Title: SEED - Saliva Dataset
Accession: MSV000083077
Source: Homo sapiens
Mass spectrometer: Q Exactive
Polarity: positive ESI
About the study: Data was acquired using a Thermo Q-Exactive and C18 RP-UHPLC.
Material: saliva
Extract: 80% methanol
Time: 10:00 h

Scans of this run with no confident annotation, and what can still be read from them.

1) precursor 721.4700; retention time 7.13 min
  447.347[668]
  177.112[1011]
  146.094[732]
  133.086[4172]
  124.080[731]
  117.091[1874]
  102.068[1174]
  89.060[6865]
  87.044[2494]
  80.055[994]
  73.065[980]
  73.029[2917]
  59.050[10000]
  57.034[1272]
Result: Low-mass fragments fit 89.060 C4H9O2+, 87.044 C4H7O2+, 73.065 C4H9O+, 73.029 C3H5O2+, 59.050 C3H7O+, 57.034 C3H5O+. Possible markers: 89.060 (polyethylene glycol unit). Formula: undetermined. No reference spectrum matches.

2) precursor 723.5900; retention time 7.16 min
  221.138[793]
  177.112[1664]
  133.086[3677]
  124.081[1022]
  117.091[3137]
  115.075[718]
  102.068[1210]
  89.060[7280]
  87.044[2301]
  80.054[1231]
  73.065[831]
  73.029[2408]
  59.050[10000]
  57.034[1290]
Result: Low-mass fragments fit 89.060 C4H9O2+, 87.044 C4H7O2+, 73.029 C3H5O2+, 59.050 C3H7O+, 57.034 C3H5O+. Possible markers: 89.060 (polyethylene glycol unit). Formula: undetermined. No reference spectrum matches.

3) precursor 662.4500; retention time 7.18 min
  177.112[1639] C8H17O4+
  133.086[4751] C6H13O3+
  124.081[1091]
  117.091[1785] C6H13O2+
  102.068[1030]
  89.060[7358] C4H9O2+
  87.044[1989] C4H7O2+
  80.055[1216]
  73.065[776] C4H9O+
  73.029[6665] C3H5O2+
  71.086[786] C5H11+
  59.050[10000] C3H7O+
  58.042[803]
  57.034[1710] C3H5O+
Result: Likely formula C34H60O11 ([M+NH4]+, ion C34H64NO11+). This scan alone may not settle the call.
Candidates for C34H60O11 [M+NH4]+, with the chance of each: 0.10 CCCCCCCCCc1ccc(OCCOCCOCCOCCOCCOCCOCCOCCOCCOC=O)cc1 (in silico); 0.10 CCCCCCCCCc1ccc(OCCOCCOCCOCCOCCOCCOCCOCCOCCC(=O)O)cc1; 0.04 CCCCCCCCCc1ccc(OCCOCCOCCOCCOCCOCCOCCOCCOCC(=O)OC)cc1; 0.76 other

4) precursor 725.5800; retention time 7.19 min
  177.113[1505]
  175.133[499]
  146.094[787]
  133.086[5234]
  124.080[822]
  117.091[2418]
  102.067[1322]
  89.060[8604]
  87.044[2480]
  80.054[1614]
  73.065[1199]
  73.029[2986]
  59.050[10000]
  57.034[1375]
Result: Low-mass fragments fit 89.060 C4H9O2+, 87.044 C4H7O2+, 73.065 C4H9O+, 73.029 C3H5O2+, 59.050 C3H7O+, 57.034 C3H5O+. Possible markers: 89.060 (polyethylene glycol unit). Formula: undetermined. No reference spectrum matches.

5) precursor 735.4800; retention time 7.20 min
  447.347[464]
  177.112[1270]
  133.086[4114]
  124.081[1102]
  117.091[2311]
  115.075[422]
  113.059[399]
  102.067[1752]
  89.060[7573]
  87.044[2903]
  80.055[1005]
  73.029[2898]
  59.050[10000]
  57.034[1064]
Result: Low-mass fragments fit 89.060 C4H9O2+, 87.044 C4H7O2+, 73.029 C3H5O2+, 59.050 C3H7O+, 57.034 C3H5O+. Possible markers: 89.060 (polyethylene glycol unit). Ranked ion formulas (unconfirmed): C38H72O11P+ (score 0.20, explains 84%). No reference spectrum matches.

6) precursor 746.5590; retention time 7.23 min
  447.348[716]
  177.112[1838] C8H17O4+
  133.086[5273] C6H13O3+
  117.091[2542] C6H13O2+
  89.060[10000] C4H9O2+
  87.044[2285] C4H7O2+
  85.101[430] C6H13+
  80.055[972]
  73.065[1218] C4H9O+
  73.029[2228] C3H5O2+
  71.086[986] C5H11+
  59.050[7495] C3H7O+
  57.070[1407] C4H9+
  57.034[376]
Result: Likely formula C37H76O13 ([M+NH4]+, ion C37H80NO13+). This scan alone may not settle the call.
Candidates for C37H76O13 [M+NH4]+, with the chance of each: 0.30 CCCCCCCCCCCCCOCCOCCOCCOCCOCCOCCOCCOCCOCCOCCOCCOCCO; 0.05 CC(C)CCCCCCCCCCOCCOCCOCCOCCOCCOCCOCCOCCOCCOCCOCCOCCO; 0.65 other

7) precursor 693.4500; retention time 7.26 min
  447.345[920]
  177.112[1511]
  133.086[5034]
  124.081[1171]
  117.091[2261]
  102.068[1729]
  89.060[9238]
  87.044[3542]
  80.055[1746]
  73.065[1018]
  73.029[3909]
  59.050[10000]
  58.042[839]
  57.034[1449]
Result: Low-mass fragments fit 89.060 C4H9O2+, 87.044 C4H7O2+, 73.065 C4H9O+, 73.029 C3H5O2+, 59.050 C3H7O+, 57.034 C3H5O+. Possible markers: 89.060 (polyethylene glycol unit). Ranked ion formulas (unconfirmed): C39H66O8P+ (score 0.44, explains 91%). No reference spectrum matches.

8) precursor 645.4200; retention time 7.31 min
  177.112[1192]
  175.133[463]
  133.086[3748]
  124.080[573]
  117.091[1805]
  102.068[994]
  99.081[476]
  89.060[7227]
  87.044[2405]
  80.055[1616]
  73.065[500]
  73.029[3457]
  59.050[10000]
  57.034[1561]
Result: Low-mass fragments fit 133.086 C6H13O3+, 117.091 C6H13O2+, 89.060 C4H9O2+, 87.044 C4H7O2+, 73.029 C3H5O2+, 59.050 C3H7O+, 57.034 C3H5O+. Possible markers: 133.086 (polyethylene glycol unit), 89.060 (polyethylene glycol unit). Ranked ion formulas (unconfirmed): C34H61O11+ (score 0.49, explains 82%). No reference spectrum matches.

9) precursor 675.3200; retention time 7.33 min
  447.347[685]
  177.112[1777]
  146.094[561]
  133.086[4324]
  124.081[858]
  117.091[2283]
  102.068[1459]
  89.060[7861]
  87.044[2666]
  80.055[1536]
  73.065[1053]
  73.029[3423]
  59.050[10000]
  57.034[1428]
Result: Ranked ion formulas (unconfirmed): C32H51O15+ (score 0.63, explains 87%). Top candidate: [M+H]+ of C32H50O15. Under C32H51O15+: fragment formulas: 447.347 C28H47O4+, 177.112 C8H17O4+, 133.086 C6H13O3+, 117.091 C6H13O2+, 89.060 C4H9O2+, 87.044 C4H7O2+, 73.065 C4H9O+, 73.029 C3H5O2+, 59.050 C3H7O+, 57.034 C3H5O+. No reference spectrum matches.

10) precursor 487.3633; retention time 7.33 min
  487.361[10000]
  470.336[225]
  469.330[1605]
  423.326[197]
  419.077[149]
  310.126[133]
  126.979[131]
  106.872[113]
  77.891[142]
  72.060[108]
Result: Ion formula C25H52NaO7+; adduct and structure open. Another ion of the same compound would help confirm this.

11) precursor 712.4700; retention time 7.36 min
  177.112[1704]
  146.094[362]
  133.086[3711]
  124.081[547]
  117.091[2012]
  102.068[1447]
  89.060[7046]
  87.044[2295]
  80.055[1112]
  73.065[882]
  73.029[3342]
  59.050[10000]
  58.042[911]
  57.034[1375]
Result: Low-mass fragments fit 89.060 C4H9O2+, 87.044 C4H7O2+, 73.065 C4H9O+, 73.029 C3H5O2+, 59.050 C3H7O+, 57.034 C3H5O+. Possible markers: 89.060 (polyethylene glycol unit). Formula: undetermined. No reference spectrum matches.

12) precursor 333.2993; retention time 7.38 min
  309.879[331]
  286.883[557]
  268.871[337]
  228.879[667]
  151.097[2742] C6H15O4+
  149.060[400]
  133.086[1528]
  107.070[434] C4H11O3+
  89.060[10000]
  85.101[1785] C6H13+
  71.086[2993] C5H11+
  57.070[2168] C4H9+
Result: [M+H]+ of C19H40O4; a weak lead is 2-[2-(2-tridecoxyethoxy)ethoxy]ethanol, CCCCCCCCCCCCCOCCOCCOCCO or something close to it.
Candidates for C19H40O4 [M+H]+, with the chance of each: 0.64 2-[2-(2-tridecoxyethoxy)ethoxy]ethanol, CCCCCCCCCCCCCOCCOCCOCCO; 0.04 2-[2-[2-(11-methyldodecoxy)ethoxy]ethoxy]ethanol, CC(C)CCCCCCCCCCOCCOCCOCCO; 0.32 other

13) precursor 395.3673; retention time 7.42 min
  395.368[10000] precursor
  195.123[3213]
  159.117[7227] C12H15+
  147.117[4131] C11H15+
  145.101[6685] C11H13+
  133.101[5034] C10H13+
  109.101[3137] C8H13+
  105.070[2815] C8H9+
  95.086[4163] C7H11+
  89.060[5122]
  85.101[2988] C6H13+
  81.070[7153] C6H9+
  71.086[3647] C5H11+
  57.070[3157] C4H9+
Result: Best ion formula, uncertain: C29H47+.

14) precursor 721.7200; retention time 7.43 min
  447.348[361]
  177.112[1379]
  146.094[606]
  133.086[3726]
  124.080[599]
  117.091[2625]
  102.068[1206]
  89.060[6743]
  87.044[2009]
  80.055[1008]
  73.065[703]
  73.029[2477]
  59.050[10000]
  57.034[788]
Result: Low-mass fragments fit 89.060 C4H9O2+, 87.044 C4H7O2+, 73.065 C4H9O+, 73.029 C3H5O2+, 59.050 C3H7O+, 57.034 C3H5O+. Possible markers: 89.060 (polyethylene glycol unit). Formula: undetermined. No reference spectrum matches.

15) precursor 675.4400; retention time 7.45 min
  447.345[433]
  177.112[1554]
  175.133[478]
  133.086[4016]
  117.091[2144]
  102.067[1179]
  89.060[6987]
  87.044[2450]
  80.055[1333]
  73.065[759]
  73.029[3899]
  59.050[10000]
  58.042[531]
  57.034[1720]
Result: Low-mass fragments fit 89.060 C4H9O2+, 87.044 C4H7O2+, 73.065 C4H9O+, 73.029 C3H5O2+, 59.050 C3H7O+, 57.034 C3H5O+. Possible markers: 89.060 (polyethylene glycol unit). Formula: undetermined. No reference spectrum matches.

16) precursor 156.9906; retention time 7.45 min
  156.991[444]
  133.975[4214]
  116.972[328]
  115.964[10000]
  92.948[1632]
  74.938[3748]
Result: Likely inorganic or metal-containing ion.

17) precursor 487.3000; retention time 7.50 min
  440.850[580]
  431.235[2727] C25H36O4P+ loss of C4H8
  376.176[983]
  375.172[10000] C21H28O4P+
  319.109[5791] C17H20O4P+
  266.873[450]
  266.141[445]
  263.047[4924] C13H12O4P+
  191.874[442]
  158.061[563]
  138.121[421]
  96.980[454]
  78.925[436]
  57.070[3518] C4H9+
Result: [M+H]+ of C29H43O4P; best candidate, uncertain: CC(C)(C)c1cc2c(c(C(C)(C)C)c1)OP(=O)(O)Oc1c(cc(C(C)(C)C)cc1C(C)(C)C)C2. Likely class: Organic phosphoric acids and derivatives.
Candidates for C29H43O4P [M+H]+, with the chance of each: 0.52 CC(C)(C)c1cc2c(c(C(C)(C)C)c1)OP(=O)(O)Oc1c(cc(C(C)(C)C)cc1C(C)(C)C)C2; 0.04 CC(C)(C)c1ccc2c(C(C)(C)C)c1Cc1c(C(C)(C)C)ccc(c1C(C)(C)C)OP(=O)(O)O2; 0.04 COP1(=O)Oc2c(cc(C(C)(C)C)cc2C(C)(C)C)-c2cc(C(C)(C)C)cc(C(C)(C)C)c2O1; 0.04 CC(C)(C)c1cc2c(c(C(C)(C)C)c1)Cc1c(cc(C(C)(C)C)cc1C(C)(C)C)OP(=O)(O)O2; 0.36 other

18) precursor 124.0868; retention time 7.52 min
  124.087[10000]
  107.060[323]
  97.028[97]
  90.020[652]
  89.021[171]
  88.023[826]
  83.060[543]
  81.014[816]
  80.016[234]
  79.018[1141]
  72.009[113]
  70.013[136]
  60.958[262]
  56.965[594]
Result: Ion formula C6H10N3+; adduct and structure open.

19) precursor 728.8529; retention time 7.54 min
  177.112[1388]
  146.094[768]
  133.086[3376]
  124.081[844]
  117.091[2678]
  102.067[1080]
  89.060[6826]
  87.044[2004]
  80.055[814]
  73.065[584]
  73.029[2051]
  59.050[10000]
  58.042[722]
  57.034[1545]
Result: Low-mass fragments fit 89.060 C4H9O2+, 87.044 C4H7O2+, 73.065 C4H9O+, 73.029 C3H5O2+, 59.050 C3H7O+, 57.034 C3H5O+. Possible markers: 89.060 (polyethylene glycol unit). Formula: undetermined. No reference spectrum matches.

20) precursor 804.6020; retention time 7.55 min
  655.916[530]
  536.864[540]
  368.856[565]
  177.112[1680] C8H17O4+
  133.086[3940] C6H13O3+
  117.091[2852] C6H13O2+
  102.068[817]
  89.060[10000] C4H9O2+
  87.044[1144] C4H7O2+
  73.065[645] C4H9O+
  73.029[2649] C3H5O2+
  71.086[659] C5H11+
  59.050[7017] C3H7O+
  57.034[758] C3H5O+
Result: Best ion formula, uncertain: C40H86NO14+.
Candidates for C40H82O14 [M+NH4]+, with the chance of each: 0.15 CCCCCCCCCCOCC(C)OCC(C)OCC(C)OCC(C)OCCOCCOCCOCCOCCOCCOCCOCCOCCO (in silico); 0.85 other

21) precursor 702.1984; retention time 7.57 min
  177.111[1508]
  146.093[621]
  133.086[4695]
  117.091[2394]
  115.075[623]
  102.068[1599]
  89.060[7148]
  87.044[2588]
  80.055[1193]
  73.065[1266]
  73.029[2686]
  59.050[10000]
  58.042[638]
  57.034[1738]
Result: Low-mass fragments fit 89.060 C4H9O2+, 87.044 C4H7O2+, 73.029 C3H5O2+, 59.050 C3H7O+, 57.034 C3H5O+. Possible markers: 89.060 (polyethylene glycol unit). Ranked ion formulas (unconfirmed): C40H32NO11+ (score 0.15, explains 90%). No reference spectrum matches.

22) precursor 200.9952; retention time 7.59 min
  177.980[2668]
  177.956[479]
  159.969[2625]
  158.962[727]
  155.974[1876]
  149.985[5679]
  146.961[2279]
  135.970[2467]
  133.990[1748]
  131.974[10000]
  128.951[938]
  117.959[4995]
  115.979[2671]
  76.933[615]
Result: Likely inorganic or metal-containing ion.

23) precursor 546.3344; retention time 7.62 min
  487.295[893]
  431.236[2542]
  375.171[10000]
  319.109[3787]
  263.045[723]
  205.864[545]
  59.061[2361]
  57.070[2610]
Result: Low-mass fragments fit 59.061 C2H7N2+, 57.070 C4H9+. Formula: undetermined. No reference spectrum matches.

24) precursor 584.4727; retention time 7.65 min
  567.446[549] C30H63O9+ loss of NH3
  447.346[340]
  177.112[1687] C8H17O4+
  133.086[4656] C6H13O3+
  117.091[595] C6H13O2+
  97.101[600] C7H13+
  89.060[10000] C4H9O2+
  85.101[1656] C6H13+
  83.086[308]
  73.065[646] C4H9O+
  71.086[2340] C5H11+
  69.070[306]
  57.070[2356] C4H9+
Result: [M+NH4]+ of C30H62O9; a weak lead is CCCCCCCCCCCCCCOCCOCCOCCOCCOCCOCCOCCOCCO or something close to it. Likely class: Organooxygen compounds.
Candidates for C30H62O9 [M+NH4]+, with the chance of each: 0.61 CCCCCCCCCCCCCCOCCOCCOCCOCCOCCOCCOCCOCCO; 0.39 other

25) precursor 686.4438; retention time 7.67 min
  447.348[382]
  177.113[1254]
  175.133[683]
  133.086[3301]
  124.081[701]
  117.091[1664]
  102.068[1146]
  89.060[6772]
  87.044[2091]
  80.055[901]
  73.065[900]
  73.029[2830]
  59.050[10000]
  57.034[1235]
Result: Low-mass fragments fit 89.060 C4H9O2+, 87.044 C4H7O2+, 73.065 C4H9O+, 73.029 C3H5O2+, 59.050 C3H7O+, 57.034 C3H5O+. Possible markers: 89.060 (polyethylene glycol unit). Ranked ion formulas (unconfirmed): C36H64NO11+ (score 0.15, explains 88%). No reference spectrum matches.

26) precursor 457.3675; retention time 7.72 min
  439.357[4228] C30H47O2+ loss of H2O
  421.346[10000] C30H45O+ loss of 2 H2O
  211.813[1106]
  193.160[1410]
  189.127[1450] C13H17O+
  189.108[1077]
  175.147[1085]
  121.101[1763] C9H13+
  115.964[1798]
  95.086[1168] C7H11+
  75.042[825]
  61.061[791]
  57.927[786]
Result: Best ion formula, uncertain: C30H49O3+. The call may need more than this one scan.

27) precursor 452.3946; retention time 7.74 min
  435.370[1569] C24H51O6+ loss of NH3
  239.149[1348] C10H23O6+
  177.112[937]
  133.086[4507]
  97.101[328]
  89.060[10000]
  85.101[1893] C6H13+
  71.086[2971] C5H11+
  57.070[2269] C4H9+
Result: [M+NH4]+ of C24H50O6; a weak lead is CCCCCCCCCCCCCCOCCOCCOCCOCCOCCO or something close to it. Likely class: Organooxygen compounds.
Candidates for C24H50O6 [M+NH4]+, with the chance of each: 0.55 CCCCCCCCCCCCCCOCCOCCOCCOCCOCCO; 0.45 other

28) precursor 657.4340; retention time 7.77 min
  527.296[819]
  415.175[1788] C23H27O7+
  323.183[5034] C18H27O5+
  267.122[4773] C14H19O5+
  177.112[1711]
  163.112[2015] C11H15O+
  133.086[3816]
  124.081[804]
  117.091[2285] C6H13O2+
  107.049[1078] C7H7O+
  89.060[7134]
  73.029[3267] C3H5O2+
  59.050[10000] C3H7O+
  57.034[781] C3H5O+
Result: [M+H]+ of C39H60O8; best candidate, uncertain: CC(C)(C)c1cc(CCC(=O)OCC(CO)(CO)COC(=O)CCc2cc(C(C)(C)C)c(O)c(C(C)(C)C)c2)cc(C(C)(C)C)c1O. Likely class: Benzene and substituted derivatives. This scan alone may not settle the call.
Candidates for C39H60O8 [M+H]+, with the chance of each: 0.67 CC(C)(C)c1cc(CCC(=O)OCC(CO)(CO)COC(=O)CCc2cc(C(C)(C)C)c(O)c(C(C)(C)C)c2)cc(C(C)(C)C)c1O; 0.33 other

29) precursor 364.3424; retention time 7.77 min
  362.734[490]
  269.010[377]
  196.798[427]
  182.174[387]
  151.096[5728] C6H15O4+
  133.086[2358]
  107.142[407]
  102.096[357]
  89.060[10000]
  85.101[2271] C6H13+
  80.947[344]
  71.086[2189] C5H11+
  62.964[347]
  57.070[2559] C4H9+
Result: [M+NH4]+ of C20H42O4; a weak lead is 2-[2-(2-tetradecoxyethoxy)ethoxy]ethanol, CCCCCCCCCCCCCCOCCOCCOCCO or something close to it. Likely class: Organooxygen compounds.
Candidates for C20H42O4 [M+NH4]+, with the chance of each: 0.70 2-[2-(2-tetradecoxyethoxy)ethoxy]ethanol, CCCCCCCCCCCCCCOCCOCCOCCO; 0.30 other
